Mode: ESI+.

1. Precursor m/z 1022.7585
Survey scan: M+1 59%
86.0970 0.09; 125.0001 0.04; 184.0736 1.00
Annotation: Probably PC 54:10, C62H104NO8P, as [M+H]+. Confidence 0.72. RT = 12.5 min.
Fragment ions: 86.0970 C5H12N+; 184.0736 C5H15NO4P+

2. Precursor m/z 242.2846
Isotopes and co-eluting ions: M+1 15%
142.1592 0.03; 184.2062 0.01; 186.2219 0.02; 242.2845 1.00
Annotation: [M]+ of C16H36N; probably Tetrabutylammonium, CCCC[N+](CCCC)(CCCC)CCCC or a near isomer. Confidence 0.88. RT = 12.5 min.
Chance of each structure for C16H36N [M]+: Tetrabutylammonium, CCCC[N+](CCCC)(CCCC)CCCC, p=0.48; other, p=0.52
Fragment ions: 142.1592 C9H20N+; 184.2062 C12H26N+; 186.2219 C12H28N+; 242.2845 C16H36N+ precursor

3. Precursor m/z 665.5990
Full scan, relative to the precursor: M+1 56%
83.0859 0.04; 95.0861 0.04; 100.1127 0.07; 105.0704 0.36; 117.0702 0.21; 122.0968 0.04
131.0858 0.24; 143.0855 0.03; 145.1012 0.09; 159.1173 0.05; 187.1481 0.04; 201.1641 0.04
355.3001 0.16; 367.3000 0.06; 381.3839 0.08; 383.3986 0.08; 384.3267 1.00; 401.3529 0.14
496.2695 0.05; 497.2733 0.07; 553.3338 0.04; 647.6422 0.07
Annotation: Ion formula probably C44H77N2O2+. Confidence 0.53. RT = 12.5 min.
Chance of each structure for C44H76N2O2 [M+H]+: CCCCCCCCC=CCCCCCCCC(=O)NCc1cccc(CNC(=O)CCCCCCCC=CCCCCCCCC)c1, p=0.08; CCCCCCCCC=CCCCCCCCC(=O)NCc1ccc(CNC(=O)CCCCCCCC=CCCCCCCCC)cc1, p=0.05; other, p=0.87
Fragment ions: 83.0859 C6H11+; 95.0861 C7H11+; 100.1127 C6H14N+; 105.0704 C8H9+; 117.0702 C9H9+; 131.0858 C10H11+; 145.1012 C11H13+; 159.1173 C12H15+; 201.1641 C15H21+; 355.3001 C25H39O+; 367.3000 C26H39O+; 384.3267 C26H42NO+; 401.3529 C26H45N2O+

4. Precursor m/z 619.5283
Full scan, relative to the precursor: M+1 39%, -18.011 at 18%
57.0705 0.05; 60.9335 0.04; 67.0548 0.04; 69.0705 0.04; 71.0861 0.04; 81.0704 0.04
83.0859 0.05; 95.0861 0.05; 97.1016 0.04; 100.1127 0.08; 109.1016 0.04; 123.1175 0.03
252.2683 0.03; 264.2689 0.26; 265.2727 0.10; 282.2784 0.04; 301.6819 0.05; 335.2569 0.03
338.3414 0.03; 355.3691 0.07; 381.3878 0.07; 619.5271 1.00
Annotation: Ion formula probably C37H72NaO5+. The call may need more than this one scan. RT = 12.6 min

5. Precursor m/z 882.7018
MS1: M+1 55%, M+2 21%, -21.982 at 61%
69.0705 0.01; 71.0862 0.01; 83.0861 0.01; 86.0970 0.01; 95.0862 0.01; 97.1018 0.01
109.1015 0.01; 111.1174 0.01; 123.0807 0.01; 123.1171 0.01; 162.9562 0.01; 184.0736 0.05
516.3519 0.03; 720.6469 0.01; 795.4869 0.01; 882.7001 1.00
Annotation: Fragments with one fitting formula: 123.1171 C9H15+, 123.0807 C8H11O+, 111.1174 C8H15+, 109.1015 C8H13+, 97.1018 C7H13+, 95.0862 C7H11+, 86.0970 C5H12N+, 83.0861 C6H11+, 71.0862 C5H11+, 69.0705 C5H9+. RT = 12.6 min

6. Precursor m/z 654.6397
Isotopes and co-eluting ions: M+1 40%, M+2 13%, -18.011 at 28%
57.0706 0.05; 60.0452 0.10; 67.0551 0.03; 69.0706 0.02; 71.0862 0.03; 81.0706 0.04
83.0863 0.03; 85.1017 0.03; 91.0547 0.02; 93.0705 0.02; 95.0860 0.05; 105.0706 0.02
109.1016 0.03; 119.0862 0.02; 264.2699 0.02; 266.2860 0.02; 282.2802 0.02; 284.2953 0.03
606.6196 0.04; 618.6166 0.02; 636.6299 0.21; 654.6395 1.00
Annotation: Likely formula C41H83NO4 ([M+H]+, ion C41H84NO4+). A better scan would help confirm this. Confidence 0.87. RT = 12.7 min.
Fragment ions: 57.0706 C4H9+; 60.0452 C2H6NO+; 67.0551 C5H7+; 69.0706 C5H9+; 71.0862 C5H11+; 81.0706 C6H9+; 83.0863 C6H11+; 85.1017 C6H13+; 91.0547 C7H7+; 93.0705 C7H9+; 95.0860 C7H11+; 105.0706 C8H9+; 109.1016 C8H13+; 119.0862 C9H11+; 264.2699 C18H34N+; 266.2860 C18H36N+; 282.2802 C18H36NO+; 284.2953 C18H38NO+; 606.6196 C40H80NO2+; 636.6299 C41H82NO3+; 654.6395 C41H84NO4+ precursor

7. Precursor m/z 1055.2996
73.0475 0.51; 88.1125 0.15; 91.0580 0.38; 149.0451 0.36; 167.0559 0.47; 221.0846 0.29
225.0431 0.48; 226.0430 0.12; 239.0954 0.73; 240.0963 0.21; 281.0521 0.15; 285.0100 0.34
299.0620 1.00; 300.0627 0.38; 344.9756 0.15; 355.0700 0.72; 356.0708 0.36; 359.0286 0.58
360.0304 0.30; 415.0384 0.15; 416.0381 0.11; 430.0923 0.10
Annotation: Fragments with one fitting formula: 149.0451 C5H9O5+, 88.1125 C5H14N+. RT = 12.7 min

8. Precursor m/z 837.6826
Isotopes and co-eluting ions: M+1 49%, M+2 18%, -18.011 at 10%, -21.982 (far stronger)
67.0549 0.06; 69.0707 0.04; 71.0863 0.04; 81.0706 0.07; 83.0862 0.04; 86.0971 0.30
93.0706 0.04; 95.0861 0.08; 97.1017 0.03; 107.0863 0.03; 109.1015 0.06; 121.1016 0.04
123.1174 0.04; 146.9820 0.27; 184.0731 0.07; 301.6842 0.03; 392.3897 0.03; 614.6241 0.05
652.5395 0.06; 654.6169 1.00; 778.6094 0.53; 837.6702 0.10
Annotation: Likely formula C47H95N2O6P ([M+Na]+, ion C47H95N2NaO6P+). Confidence 0.85. RT = 12.7 min.
Fragment ions: 67.0549 C5H7+; 71.0863 C5H11+; 81.0706 C6H9+; 83.0862 C6H11+; 86.0971 C5H12N+; 95.0861 C7H11+; 109.1015 C8H13+; 121.1016 C9H13+; 123.1174 C9H15+; 146.9820 C2H5NaO4P+; 654.6169 C42H81NNaO2+; 778.6094 C44H86NNaO6P+

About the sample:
Organism or sample type: Danio rerio
Instrument: Thermo Q Exactive HF-X Orbitrap
Time: 4 weeks
Material: muscle
Genotype: tango2 mutant
Method: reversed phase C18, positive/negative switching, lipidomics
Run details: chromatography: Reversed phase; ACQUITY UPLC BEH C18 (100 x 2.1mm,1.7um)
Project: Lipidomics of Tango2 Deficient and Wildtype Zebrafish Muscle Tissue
